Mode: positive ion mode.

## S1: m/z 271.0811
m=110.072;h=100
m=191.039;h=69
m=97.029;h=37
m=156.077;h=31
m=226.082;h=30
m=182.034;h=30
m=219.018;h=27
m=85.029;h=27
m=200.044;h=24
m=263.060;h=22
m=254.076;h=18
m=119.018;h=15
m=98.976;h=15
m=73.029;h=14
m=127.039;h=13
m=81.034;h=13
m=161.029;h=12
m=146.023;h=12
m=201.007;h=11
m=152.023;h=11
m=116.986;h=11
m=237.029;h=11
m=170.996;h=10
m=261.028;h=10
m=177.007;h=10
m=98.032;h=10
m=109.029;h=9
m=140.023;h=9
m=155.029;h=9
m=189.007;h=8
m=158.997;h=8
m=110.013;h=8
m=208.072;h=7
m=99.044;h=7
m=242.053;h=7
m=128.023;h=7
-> Best ion formula, uncertain: C12H15O7+. Some main peaks are unassigned, so the spectrum may be mixed. It comes off at 1.4 min.

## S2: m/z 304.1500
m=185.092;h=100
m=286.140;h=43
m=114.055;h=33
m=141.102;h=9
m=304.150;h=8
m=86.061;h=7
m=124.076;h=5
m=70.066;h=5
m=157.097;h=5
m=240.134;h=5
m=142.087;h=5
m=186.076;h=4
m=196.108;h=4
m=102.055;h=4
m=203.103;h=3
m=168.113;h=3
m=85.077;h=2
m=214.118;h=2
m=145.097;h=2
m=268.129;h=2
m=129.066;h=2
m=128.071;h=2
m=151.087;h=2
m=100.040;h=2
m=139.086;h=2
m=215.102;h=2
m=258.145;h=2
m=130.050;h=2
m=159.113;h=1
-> [M+H]+ of C12H21N3O6, probably Nicotianamine, NC(CCNC(CCN1CCC1C(=O)O)C(=O)O)C(=O)O. It comes off at 1.4 min.
Annotated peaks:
m/z 304.150 C12H22N3O6+ precursor
m/z 286.140 C12H20N3O5+ (H2O lost)
m/z 240.134 C11H18N3O3+ (CH2O2 + H2O lost)
m/z 196.108 C9H14N3O2+ (C3H8O4 lost)
m/z 186.076 C8H12NO4+ (piece *C(CCN1CCC1C(=O)O)C(=O)O)
m/z 185.092 C8H13N2O3+ (C4H9NO3 lost)
m/z 157.097 C7H13N2O2+ (C5H9NO4 lost)
m/z 142.087 C7H12NO2+ (C5H10N2O4 lost)
m/z 141.102 C7H13N2O+ (C5H9NO5 lost)
m/z 124.076 C7H10NO+ (C5H12N2O5 lost)
m/z 114.055 C5H8NO2+ (piece *CN1CCC1C(=O)O)
m/z 86.061 C4H8NO+
m/z 70.066 C4H8N+
Ranked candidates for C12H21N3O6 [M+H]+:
Nicotianamine, NC(CCNC(CCN1CCC1C(=O)O)C(=O)O)C(=O)O (0.76)
not listed (0.24)

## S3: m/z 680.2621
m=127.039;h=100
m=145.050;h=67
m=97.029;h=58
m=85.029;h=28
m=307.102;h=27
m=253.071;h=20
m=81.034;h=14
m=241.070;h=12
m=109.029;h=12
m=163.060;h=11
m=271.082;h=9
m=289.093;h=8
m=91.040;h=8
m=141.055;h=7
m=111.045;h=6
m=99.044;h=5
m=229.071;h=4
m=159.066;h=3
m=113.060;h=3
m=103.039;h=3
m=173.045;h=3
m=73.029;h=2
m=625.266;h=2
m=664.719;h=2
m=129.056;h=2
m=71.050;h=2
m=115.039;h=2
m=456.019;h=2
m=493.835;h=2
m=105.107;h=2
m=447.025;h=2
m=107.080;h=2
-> Ion C25H46NO20+, likely [M+NH4]+ of C25H42O20; structure open. It comes off at 1.4 min.
Annotated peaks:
m/z 289.093 C12H17O8+
m/z 271.082 C12H15O7+
m/z 253.071 C12H13O6+
m/z 163.060 C6H11O5+
m/z 145.050 C6H9O4+
m/z 141.055 C7H9O3+
m/z 127.039 C6H7O3+
m/z 111.045 C6H7O2+
m/z 109.029 C6H5O2+
m/z 99.044 C5H7O2+
m/z 97.029 C5H5O2+
m/z 91.040 C3H7O3+
m/z 85.029 C4H5O2+
m/z 81.034 C5H5O+

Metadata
Species named by the depositors: Streptomyces
MS platform: Q Exactive
Project: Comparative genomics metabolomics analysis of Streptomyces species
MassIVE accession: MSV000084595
